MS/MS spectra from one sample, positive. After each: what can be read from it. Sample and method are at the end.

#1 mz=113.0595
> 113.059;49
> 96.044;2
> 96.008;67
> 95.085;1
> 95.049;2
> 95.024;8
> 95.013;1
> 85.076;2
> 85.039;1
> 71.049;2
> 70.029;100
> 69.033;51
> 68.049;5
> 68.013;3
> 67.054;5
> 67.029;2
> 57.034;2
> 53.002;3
Likely formula C6H8O2 ([M+H]+, ion C6H9O2+). Observed at 0.2 min.

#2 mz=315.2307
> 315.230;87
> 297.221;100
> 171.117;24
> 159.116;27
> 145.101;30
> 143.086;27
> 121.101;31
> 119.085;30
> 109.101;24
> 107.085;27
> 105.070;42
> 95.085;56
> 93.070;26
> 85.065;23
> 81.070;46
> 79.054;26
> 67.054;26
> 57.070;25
Neutral losses: H2O to 297.221. Fragments with one fitting formula: 171.117 C13H15+, 159.116 C12H15+, 145.101 C11H13+, 143.086 C11H11+, 121.101 C9H13+, 119.085 C9H11+, 109.101 C8H13+, 107.085 C8H11+, 105.070 C8H9+, 95.085 C7H11+, 93.070 C7H9+, 85.065 C5H9O+, 81.070 C6H9+, 79.054 C6H7+, 67.054 C5H7+, 57.070 C4H9+. Observed at 0.2 min.

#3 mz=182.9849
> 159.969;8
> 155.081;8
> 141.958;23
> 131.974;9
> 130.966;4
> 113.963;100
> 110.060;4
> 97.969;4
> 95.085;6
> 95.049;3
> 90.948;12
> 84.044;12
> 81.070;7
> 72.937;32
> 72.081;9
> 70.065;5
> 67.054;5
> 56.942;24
Reads as iron adduct ion (FeC5H7N2O2+). Estimated probability 0.91. Observed at 0.2 min.

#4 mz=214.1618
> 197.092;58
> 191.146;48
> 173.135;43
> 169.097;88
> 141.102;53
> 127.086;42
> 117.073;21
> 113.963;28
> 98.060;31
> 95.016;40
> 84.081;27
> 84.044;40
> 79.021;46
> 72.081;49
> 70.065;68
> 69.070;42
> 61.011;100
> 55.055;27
Best ion formula, uncertain: C12H24NS+. The call may need more than this one scan. Some main peaks are unassigned, so the spectrum may be mixed. Observed at 0.2 min.

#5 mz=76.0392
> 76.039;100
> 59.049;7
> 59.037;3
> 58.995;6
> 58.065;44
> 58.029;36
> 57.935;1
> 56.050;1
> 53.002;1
Likely formula C2H5NO2 ([M+H]+, ion C2H6NO2+). Observed at 0.2 min.

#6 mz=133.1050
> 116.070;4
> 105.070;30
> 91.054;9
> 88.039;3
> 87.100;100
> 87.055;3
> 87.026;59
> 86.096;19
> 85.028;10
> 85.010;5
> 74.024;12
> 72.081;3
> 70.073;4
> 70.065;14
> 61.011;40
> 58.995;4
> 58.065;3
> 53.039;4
The ion is C6H14NO2+. The selected precursor is its M+1 isotope peak. Observed at 0.2 min.

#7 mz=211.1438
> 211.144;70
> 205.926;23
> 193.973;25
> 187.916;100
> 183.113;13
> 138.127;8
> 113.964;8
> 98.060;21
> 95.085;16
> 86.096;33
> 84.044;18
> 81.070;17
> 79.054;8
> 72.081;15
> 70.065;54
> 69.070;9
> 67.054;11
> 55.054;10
The ion is C11H19N2O2+. Class: Carboxylic acids and derivatives. Estimated probability 1.00. Observed at 0.2 min.
Peaks:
55.054 = C4H7+ (C7H12N2O2 lost)
67.054 = C5H7+ (C6H12N2O2 lost)
69.070 = C5H9+ (C6H10N2O2 lost)
70.065 = C4H8N+ (C7H11NO2 lost)
72.081 = C4H10N+ (C7H9NO2 lost)
79.054 = C6H7+ (C5H12N2O2 lost)
81.070 = C6H9+ (C5H10N2O2 lost)
84.044 = C4H6NO+ (C7H13NO lost)
86.096 = C5H12N+ (C6H7NO2 lost)
95.085 = C7H11+ (C4H8N2O2 lost)
98.060 = C5H8NO+ (C6H11NO lost)
138.127 = C9H16N+ (C2H3NO2 lost)
183.113 = C9H15N2O2+ (C2H4 lost)
211.144 = precursor

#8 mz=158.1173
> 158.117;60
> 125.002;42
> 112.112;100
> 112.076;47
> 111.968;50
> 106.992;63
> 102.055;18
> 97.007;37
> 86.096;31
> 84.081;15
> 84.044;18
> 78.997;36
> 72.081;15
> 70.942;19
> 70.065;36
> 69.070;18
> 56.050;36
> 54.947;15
The ion is C8H16NO2+. This scan alone may not settle the call. Estimated probability 0.94. Observed at 0.2 min.
Peaks:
56.050 = C3H6N+ (C5H10O2 lost)
69.070 = C5H9+ (C3H7NO2 lost)
70.065 = C4H8N+ (C4H8O2 lost)
72.081 = C4H10N+ (C4H6O2 lost)
84.044 = C4H6NO+ (C4H10O lost)
84.081 = C5H10N+ (C3H6O2 lost)
86.096 = C5H12N+ (C3H4O2 lost)
102.055 = C4H8NO2+ (C4H8 lost)
112.076 = C6H10NO+ (C2H6O lost)
112.112 = C7H14N+ (CH2O2 lost)
158.117 = precursor

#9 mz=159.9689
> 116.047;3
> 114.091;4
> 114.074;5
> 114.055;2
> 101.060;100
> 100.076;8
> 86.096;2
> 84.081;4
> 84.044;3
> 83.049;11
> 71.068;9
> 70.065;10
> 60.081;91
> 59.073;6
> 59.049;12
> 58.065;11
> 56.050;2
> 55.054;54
Reads as iron adduct ion (FeC3H6NO3+). This scan alone may not settle the call. Estimated probability 0.95. Observed at 0.2 min.

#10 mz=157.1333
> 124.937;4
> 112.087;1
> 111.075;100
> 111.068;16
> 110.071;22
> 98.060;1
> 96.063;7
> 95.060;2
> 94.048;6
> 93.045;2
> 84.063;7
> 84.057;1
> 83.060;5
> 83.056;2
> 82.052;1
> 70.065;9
Best ion formula, uncertain: C8H17N2O+. This scan alone may not settle the call. Some main peaks are unassigned, so the spectrum may be mixed. Observed at 0.2 min.

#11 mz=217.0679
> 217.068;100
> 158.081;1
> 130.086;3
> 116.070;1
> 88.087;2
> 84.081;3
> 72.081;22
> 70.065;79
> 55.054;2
Fragments with one fitting formula: 70.065 C4H8N+. Possible markers: 70.065 (proline immonium). Observed at 0.3 min.

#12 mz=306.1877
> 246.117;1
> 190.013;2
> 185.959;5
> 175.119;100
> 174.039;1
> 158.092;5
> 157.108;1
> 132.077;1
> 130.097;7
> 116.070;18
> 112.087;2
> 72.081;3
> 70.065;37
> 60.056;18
Fragments with one fitting formula: 70.065 C4H8N+. Possible markers: 70.065 (proline immonium). Observed at 0.3 min.

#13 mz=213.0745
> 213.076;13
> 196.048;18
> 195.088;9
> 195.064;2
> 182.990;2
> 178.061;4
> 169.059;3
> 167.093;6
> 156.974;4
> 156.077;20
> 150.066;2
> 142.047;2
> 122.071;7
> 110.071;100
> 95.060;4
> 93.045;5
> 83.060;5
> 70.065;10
Tentatively Arginine, NC(N)=NCCCC(N)C(=O)O or a related isomer (C6H14N4O2, [M+K]+). Class: Carboxylic acids and derivatives. Estimated probability 0.57. Observed at 0.3 min.
Structure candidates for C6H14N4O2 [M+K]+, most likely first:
Arginine, NC(N)=NCCCC(N)C(=O)O: 33%
something else: 67%
Peaks:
70.065 = C4H8N+ (C2H6KN3O2 lost)
83.060 = C4H7N2+ (C2H7KN2O2 lost)
93.045 = C5H5N2+ (CH9KN2O2 lost)
110.071 = C5H8N3+ (CH6KNO2 lost)
122.071 = C6H8N3+ (H6KNO2 lost)
156.077 = C6H10N3O2+ (H4KN lost)
196.048 = C6H11KN3O2+ (NH3 lost)
213.076 = precursor

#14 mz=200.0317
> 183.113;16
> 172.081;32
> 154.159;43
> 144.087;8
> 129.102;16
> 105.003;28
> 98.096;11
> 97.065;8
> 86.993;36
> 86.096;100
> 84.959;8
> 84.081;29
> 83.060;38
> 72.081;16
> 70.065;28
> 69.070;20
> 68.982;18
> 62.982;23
Fragments with one fitting formula: 83.060 C4H7N2+. Observed at 0.3 min.

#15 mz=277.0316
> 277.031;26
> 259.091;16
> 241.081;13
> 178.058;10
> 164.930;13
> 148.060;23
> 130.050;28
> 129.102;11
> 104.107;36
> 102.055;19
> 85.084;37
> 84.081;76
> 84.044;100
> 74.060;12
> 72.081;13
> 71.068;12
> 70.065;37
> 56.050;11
Likely inorganic or metal-containing ion. This scan alone may not settle the call. Estimated probability 0.78. Observed at 0.3 min.

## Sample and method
Source: Mus musculus
Acquired on: Q Exactive
Run details: time: 89 days post infection; distance from anus: 35 cm; treatment: uninfected control; setting: jejunum; health: healthy; material: small intestine tissue; method: C8 reverse phase, positive mode, Q Exactive ddMS2
Title: Mice GIMap Small-Intestine Positive
